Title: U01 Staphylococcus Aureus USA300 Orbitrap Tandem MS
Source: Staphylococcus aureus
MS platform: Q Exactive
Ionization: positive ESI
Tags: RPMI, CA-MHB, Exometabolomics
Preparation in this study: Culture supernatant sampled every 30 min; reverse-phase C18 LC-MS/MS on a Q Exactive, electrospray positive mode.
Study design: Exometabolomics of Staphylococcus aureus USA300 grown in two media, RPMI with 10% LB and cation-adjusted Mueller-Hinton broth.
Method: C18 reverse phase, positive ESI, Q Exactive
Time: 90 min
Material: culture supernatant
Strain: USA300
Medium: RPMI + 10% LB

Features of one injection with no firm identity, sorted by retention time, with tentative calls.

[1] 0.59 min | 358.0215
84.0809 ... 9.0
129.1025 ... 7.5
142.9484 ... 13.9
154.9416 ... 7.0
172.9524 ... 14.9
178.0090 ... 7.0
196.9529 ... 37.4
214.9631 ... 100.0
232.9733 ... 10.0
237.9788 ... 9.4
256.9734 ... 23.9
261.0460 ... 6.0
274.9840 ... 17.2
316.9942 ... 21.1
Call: Likely inorganic or metal-containing ion. Estimated probability 0.80.

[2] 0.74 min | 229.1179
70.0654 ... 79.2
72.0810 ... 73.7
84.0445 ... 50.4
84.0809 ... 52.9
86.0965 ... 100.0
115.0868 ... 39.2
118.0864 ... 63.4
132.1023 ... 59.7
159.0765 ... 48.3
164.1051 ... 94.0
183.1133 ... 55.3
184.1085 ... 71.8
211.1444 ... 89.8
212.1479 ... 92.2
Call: Tentative composition C10H17N2O4+. Likely class: Carboxylic acids and derivatives. Estimated probability 0.63.
Peaks: 70.0654 = C4H8N+; 72.0810 = C4H10N+; 84.0445 = C4H6NO+; 84.0809 = C5H10N+; 86.0965 = C5H12N+; 115.0868 = C5H11N2O+; 118.0864 = C5H12NO2+; 132.1023 = C6H14NO2+ (loss of C4H3NO2); 159.0765 = C6H11N2O3+ (loss of C4H6O); 183.1133 = C9H15N2O2+ (loss of CH2O2)

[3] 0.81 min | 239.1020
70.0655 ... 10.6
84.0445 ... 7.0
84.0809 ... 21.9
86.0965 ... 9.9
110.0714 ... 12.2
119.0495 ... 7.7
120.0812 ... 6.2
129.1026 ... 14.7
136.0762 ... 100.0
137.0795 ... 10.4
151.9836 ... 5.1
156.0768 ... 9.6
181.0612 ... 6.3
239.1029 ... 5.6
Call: Tentative composition C11H15N2O4+. Likely class: Carboxylic acids and derivatives. Estimated probability 0.83.
Peaks: 70.0655 = C4H8N+; 84.0445 = C4H6NO+; 84.0809 = C5H10N+; 86.0965 = C5H12N+; 119.0495 = C8H7O+; 120.0812 = C8H10N+; 136.0762 = C8H10NO+; 181.0612 = C8H9N2O3+ (loss of C3H6O); 239.1029 = C11H15N2O4+ (precursor)

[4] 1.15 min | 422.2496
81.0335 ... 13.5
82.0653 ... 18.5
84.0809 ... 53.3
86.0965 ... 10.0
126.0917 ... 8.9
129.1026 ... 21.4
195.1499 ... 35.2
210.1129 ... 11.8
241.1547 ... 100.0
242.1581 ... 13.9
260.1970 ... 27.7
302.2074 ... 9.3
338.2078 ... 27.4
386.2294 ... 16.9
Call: Ion C18H36N3O8+, likely [M+H]+ of C18H35N3O8; structure open. Likely class: Carboxylic acids and derivatives. Estimated probability 0.80.
Peaks: 81.0335 = C5H5O+; 82.0653 = C5H8N+; 84.0809 = C5H10N+; 86.0965 = C5H12N+; 126.0917 = C7H12NO+; 129.1026 = C6H13N2O+; 195.1499 = C11H19N2O+; 210.1129 = C11H16NO3+; 241.1547 = C12H21N2O3+; 260.1970 = C12H26N3O3+; 302.2074 = C14H28N3O4+; 338.2078 = C17H28N3O4+ (loss of CH8O4); 386.2294 = C18H32N3O6+ (loss of 2 H2O)

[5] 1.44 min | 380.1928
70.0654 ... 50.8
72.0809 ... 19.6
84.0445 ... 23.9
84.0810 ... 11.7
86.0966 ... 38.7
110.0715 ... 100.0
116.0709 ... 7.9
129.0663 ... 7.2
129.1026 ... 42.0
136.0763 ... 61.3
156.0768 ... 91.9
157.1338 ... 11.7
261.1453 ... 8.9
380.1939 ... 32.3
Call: Tentative composition C17H26N5O5+. Estimated probability 0.74.
Peaks: 70.0654 = C4H8N+; 72.0809 = C4H10N+; 84.0445 = C4H6NO+; 84.0810 = C5H10N+; 86.0966 = C5H12N+; 110.0715 = C5H8N3+; 116.0709 = C5H10NO2+; 129.0663 = C5H9N2O2+; 129.1026 = C6H13N2O+; 136.0763 = C8H10NO+; 156.0768 = C6H10N3O2+; 157.1338 = C8H17N2O+; 261.1453 = C11H21N2O5+; 380.1939 = C17H26N5O5+ (precursor)

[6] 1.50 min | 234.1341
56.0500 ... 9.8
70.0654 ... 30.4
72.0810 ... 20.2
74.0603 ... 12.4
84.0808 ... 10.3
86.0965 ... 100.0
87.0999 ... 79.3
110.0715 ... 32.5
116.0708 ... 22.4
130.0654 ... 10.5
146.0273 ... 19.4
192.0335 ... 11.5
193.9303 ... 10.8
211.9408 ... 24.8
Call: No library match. Formula: undetermined. Mass differences fit C6H10O5 to 72.0810. By mass alone: 116.0708 C5H10NO2+, 110.0715 C5H8N3+, 86.0965 C5H12N+, 84.0808 C5H10N+, 74.0603 C3H8NO+, 72.0810 C4H10N+, 70.0654 C4H8N+, 56.0500 C3H6N+. Commonly read as 110.0715 (histidine immonium), 86.0965 (leucine or isoleucine immonium), 70.0654 (proline immonium), though other structures fit.

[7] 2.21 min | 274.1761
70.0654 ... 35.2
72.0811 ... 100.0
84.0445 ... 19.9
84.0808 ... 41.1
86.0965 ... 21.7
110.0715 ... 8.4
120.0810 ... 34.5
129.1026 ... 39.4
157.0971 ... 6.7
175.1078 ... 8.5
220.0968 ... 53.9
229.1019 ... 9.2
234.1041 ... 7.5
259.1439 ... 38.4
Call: Ion C12H24N3O4+, likely [M+H]+ of C12H23N3O4; structure open. A better scan would help confirm this. Estimated probability 0.86.
Possible structures for C12H23N3O4 [M+H]+ (probability): Val-Gly-Val, CC(C)C(N)C(=O)NCC(=O)NC(C(=O)O)C(C)C: 0.40; not listed: 0.60
Peaks: 70.0654 = C4H8N+; 72.0811 = C4H10N+; 84.0445 = C4H6NO+; 84.0808 = C5H10N+; 86.0965 = C5H12N+; 110.0715 = C5H8N3+; 120.0810 = C8H10N+; 129.1026 = C6H13N2O+; 157.0971 = C7H13N2O2+; 175.1078 = C7H15N2O3+ (loss of C5H9NO)

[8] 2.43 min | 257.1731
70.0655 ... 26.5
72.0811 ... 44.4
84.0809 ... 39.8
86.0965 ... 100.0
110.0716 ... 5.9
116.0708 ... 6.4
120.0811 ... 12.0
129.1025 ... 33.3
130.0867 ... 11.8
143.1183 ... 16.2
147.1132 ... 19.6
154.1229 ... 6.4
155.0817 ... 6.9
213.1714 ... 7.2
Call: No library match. Formula: undetermined. By mass alone: 120.0811 C8H10N+, 110.0716 C5H8N3+, 86.0965 C5H12N+, 84.0809 C5H10N+, 72.0811 C4H10N+, 70.0655 C4H8N+. Commonly read as 86.0965 (leucine or isoleucine immonium), 84.0809 (lysine or pipecolate immonium), 70.0655 (proline immonium), though other structures fit.

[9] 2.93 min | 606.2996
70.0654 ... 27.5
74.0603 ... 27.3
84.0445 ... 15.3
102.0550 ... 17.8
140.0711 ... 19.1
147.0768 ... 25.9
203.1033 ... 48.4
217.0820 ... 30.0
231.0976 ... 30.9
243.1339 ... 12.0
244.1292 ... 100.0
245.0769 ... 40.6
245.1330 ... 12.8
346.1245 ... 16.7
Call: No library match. Formula: undetermined. By mass alone: 147.0768 C5H11N2O3+, 140.0711 C7H10NO2+, 102.0550 C4H8NO2+, 84.0445 C4H6NO+, 74.0603 C3H8NO+, 70.0654 C4H8N+. Commonly read as 84.0445 (glutamate or glutamine fragment), 70.0654 (proline immonium), though other structures fit.

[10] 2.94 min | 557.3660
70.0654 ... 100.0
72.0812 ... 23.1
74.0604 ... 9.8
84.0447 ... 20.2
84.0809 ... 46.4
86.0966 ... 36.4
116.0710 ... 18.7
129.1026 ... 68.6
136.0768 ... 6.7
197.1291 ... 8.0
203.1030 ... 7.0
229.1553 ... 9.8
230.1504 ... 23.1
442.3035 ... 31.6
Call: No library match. Ranked ion formulas (unconfirmed): C26H49N6O7+, score 0.45. By mass alone: 129.1026 C6H13N2O+, 116.0710 C5H10NO2+, 86.0966 C5H12N+, 84.0809 C5H10N+, 84.0447 C4H6NO+, 74.0604 C3H8NO+, 72.0812 C4H10N+, 70.0654 C4H8N+. Commonly read as 86.0966 (leucine or isoleucine immonium), 84.0809 (lysine or pipecolate immonium), 84.0447 (glutamate or glutamine fragment), though other structures fit.

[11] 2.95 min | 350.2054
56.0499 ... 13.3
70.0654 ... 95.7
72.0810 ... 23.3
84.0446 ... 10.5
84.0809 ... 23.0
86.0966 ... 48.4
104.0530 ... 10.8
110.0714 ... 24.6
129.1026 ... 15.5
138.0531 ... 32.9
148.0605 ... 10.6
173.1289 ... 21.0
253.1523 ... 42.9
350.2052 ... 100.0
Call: Ion C16H29N3NaO4+, likely [M+Na]+ of C16H29N3O4; structure open. Estimated probability 0.78.
Peaks: 56.0499 = C3H6N+; 70.0654 = C4H8N+; 72.0810 = C4H10N+; 84.0446 = C4H6NO+; 84.0809 = C5H10N+; 86.0966 = C5H12N+; 110.0714 = C5H8N3+; 129.1026 = C6H13N2O+; 138.0531 = C5H9NNaO2+; 148.0605 = C5H10NO4+; 173.1289 = C8H17N2O2+; 253.1523 = C11H22N2NaO3+ (loss of C5H7NO); 350.2052 = C16H29N3NaO4+ (precursor)

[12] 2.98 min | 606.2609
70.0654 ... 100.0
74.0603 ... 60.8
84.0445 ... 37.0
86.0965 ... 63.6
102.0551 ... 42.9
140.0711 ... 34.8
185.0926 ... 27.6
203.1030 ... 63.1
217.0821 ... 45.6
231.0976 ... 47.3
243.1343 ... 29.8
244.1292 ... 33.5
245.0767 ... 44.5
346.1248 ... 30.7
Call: Ion C24H40N5O13+, likely [M+H]+ of C24H39N5O13; structure open. A better scan would help confirm this. Estimated probability 0.84.
Peaks: 70.0654 = C4H8N+; 74.0603 = C3H8NO+; 84.0445 = C4H6NO+; 86.0965 = C5H12N+; 102.0551 = C4H8NO2+; 140.0711 = C7H10NO2+; 185.0926 = C8H13N2O3+; 203.1030 = C8H15N2O4+; 217.0821 = C8H13N2O5+; 231.0976 = C9H15N2O5+; 243.1343 = C11H19N2O4+; 244.1292 = C10H18N3O4+; 245.0767 = C9H13N2O6+; 346.1248 = C13H20N3O8+

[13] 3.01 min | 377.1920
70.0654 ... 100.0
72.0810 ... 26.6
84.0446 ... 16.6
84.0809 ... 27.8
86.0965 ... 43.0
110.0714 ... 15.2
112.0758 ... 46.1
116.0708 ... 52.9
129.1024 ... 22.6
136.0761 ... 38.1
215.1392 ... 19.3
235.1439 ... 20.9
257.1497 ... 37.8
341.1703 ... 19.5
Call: Tentative composition C16H29N2O8+. This spectrum alone may not be enough to confirm it. Estimated probability 0.58.
Possible structures for C16H28N2O8 [M+H]+ (probability): CC(C)C(NC(=O)C1CCCN1CC1(O)OC(CO)C(O)C1O)C(=O)O (in silico): 0.06; CC(C)C(NC(=O)C1CCCN1CC(=O)C(O)C(O)C(O)CO)C(=O)O (in silico): 0.04; not listed: 0.90
Peaks: 70.0654 = C4H8N+; 72.0810 = C4H10N+; 84.0446 = C4H6NO+; 84.0809 = C5H10N+; 86.0965 = C5H12N+; 112.0758 = C6H10NO+; 116.0708 = C5H10NO2+; 129.1024 = C6H13N2O+; 136.0761 = C8H10NO+; 215.1392 = C10H19N2O3+; 235.1439 = C13H19N2O2+; 257.1497 = C12H21N2O4+; 341.1703 = C16H25N2O6+ (loss of 2 H2O)

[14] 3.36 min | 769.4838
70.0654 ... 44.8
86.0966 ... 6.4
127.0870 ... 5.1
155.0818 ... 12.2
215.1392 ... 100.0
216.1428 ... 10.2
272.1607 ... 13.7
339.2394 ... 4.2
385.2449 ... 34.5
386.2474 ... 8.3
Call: Tentative composition C36H65N8O10+. Estimated probability 0.77.
Possible structures for C18H32N4O5 [2M+H]+ (probability): CC(C)CC(N)C(=O)NCC(=O)N1CCCC1C(=O)NC(C(=O)O)C(C)C (in silico): 0.15; not listed: 0.85
Peaks: 70.0654 = C4H8N+; 86.0966 = C5H12N+; 127.0870 = C6H11N2O+; 155.0818 = C7H11N2O2+; 215.1392 = C10H19N2O3+; 272.1607 = C12H22N3O4+

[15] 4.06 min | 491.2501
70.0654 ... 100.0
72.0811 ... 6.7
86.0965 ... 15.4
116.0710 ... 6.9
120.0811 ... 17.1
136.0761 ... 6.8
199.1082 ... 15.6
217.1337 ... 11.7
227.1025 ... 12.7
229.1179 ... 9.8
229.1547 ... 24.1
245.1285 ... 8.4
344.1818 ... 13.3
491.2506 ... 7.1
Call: Ion C24H35N4O7+, likely [M+H]+ of C24H34N4O7; structure open. Likely class: Polypeptides. A better scan would help confirm this. Estimated probability 0.92.
Possible structures for C24H34N4O7 [M+H]+ (probability): CC(C)C(NC(=O)C(CCC(=O)O)NC(=O)C1CCCN1C(=O)C(N)Cc1ccccc1)C(=O)O (in silico): 0.20; not listed: 0.80
Peaks: 70.0654 = C4H8N+; 72.0811 = C4H10N+; 86.0965 = C5H12N+; 116.0710 = C5H10NO2+; 120.0811 = C8H10N+; 136.0761 = C8H10NO+; 199.1082 = C9H15N2O3+; 217.1337 = C13H17N2O+; 227.1025 = C10H15N2O4+; 229.1179 = C10H17N2O4+; 229.1547 = C11H21N2O3+; 245.1285 = C14H17N2O2+; 344.1818 = C15H26N3O6+; 491.2506 = C24H35N4O7+ (precursor)

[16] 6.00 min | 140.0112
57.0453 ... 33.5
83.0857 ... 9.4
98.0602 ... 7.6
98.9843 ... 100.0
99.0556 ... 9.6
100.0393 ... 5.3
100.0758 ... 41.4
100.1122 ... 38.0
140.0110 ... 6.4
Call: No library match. Formula: undetermined.

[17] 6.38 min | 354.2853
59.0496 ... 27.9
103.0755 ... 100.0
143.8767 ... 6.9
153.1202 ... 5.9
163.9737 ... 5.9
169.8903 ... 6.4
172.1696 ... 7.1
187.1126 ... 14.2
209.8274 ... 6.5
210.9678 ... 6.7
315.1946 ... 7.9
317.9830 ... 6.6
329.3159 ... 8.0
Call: Tentative composition C17H40NO6+. Estimated probability 0.67.
Peaks: 59.0496 = C3H7O+; 103.0755 = C5H11O2+; 172.1696 = C10H22NO+

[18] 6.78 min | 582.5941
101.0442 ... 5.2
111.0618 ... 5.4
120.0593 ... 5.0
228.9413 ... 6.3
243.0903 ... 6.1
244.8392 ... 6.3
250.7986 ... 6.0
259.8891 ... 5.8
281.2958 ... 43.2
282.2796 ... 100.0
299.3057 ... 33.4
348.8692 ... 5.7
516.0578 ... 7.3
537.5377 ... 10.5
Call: Ion C36H76N3O2+, likely [M+NH4]+ of C36H72N2O2; structure open. A better scan would help confirm this. Estimated probability 0.71.
Possible structures for C36H72N2O2 [M+NH4]+ (probability): N-[2-(hexadecanoylamino)ethyl]octadecanamide, CCCCCCCCCCCCCCCCCC(=O)NCCNC(=O)CCCCCCCCCCCCCCC: 0.25; not listed: 0.75
Peaks: 281.2958 = C18H37N2+; 282.2796 = C18H36NO+; 299.3057 = C18H39N2O+; 537.5377 = C34H69N2O2+ (loss of C2H7N)

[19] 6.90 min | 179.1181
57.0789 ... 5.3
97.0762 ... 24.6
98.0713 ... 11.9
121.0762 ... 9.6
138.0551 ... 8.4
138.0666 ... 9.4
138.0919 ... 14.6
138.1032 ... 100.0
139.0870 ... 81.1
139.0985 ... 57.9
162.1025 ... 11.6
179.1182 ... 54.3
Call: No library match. Formula: undetermined. By mass alone: 139.0985 C6H11N4+, 139.0870 C7H11N2O+, 138.1032 C7H12N3+, 138.0919 C8H12NO+, 121.0762 C7H9N2+, 97.0762 C5H9N2+.

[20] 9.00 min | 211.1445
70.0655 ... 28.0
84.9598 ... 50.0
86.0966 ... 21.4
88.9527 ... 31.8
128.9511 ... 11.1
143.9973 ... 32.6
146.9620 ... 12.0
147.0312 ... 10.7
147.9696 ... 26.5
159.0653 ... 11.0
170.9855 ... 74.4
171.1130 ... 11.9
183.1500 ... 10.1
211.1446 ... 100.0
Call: Ion C11H19N2O2+, likely [M+H]+ of C11H18N2O2; structure open. Some main peaks are unassigned, so the spectrum may be mixed.
